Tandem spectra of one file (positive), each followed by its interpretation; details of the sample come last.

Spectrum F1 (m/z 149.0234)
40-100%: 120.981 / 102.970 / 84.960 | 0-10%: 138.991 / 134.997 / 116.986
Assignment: Best ion formula, uncertain: C8H5O3+. Possibly formed in the source. Some main peaks are unassigned, so the spectrum may be mixed. Retention 7.7 min.

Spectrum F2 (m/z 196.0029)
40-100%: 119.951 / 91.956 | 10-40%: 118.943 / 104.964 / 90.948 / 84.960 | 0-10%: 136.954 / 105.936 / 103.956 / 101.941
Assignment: Likely inorganic or metal-containing ion. Retention 8.9 min.

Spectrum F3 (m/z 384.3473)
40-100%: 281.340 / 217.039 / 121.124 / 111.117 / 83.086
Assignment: Ion formula C23H46NO3+; adduct and structure open. Retention 11.3 min.

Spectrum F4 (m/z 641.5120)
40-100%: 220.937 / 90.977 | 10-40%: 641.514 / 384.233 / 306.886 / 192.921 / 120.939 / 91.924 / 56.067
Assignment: Likely inorganic or metal-containing ion. Retention 11.5 min.

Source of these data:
Mass spectrometer: Thermo Fusion
Run type: blank
Study: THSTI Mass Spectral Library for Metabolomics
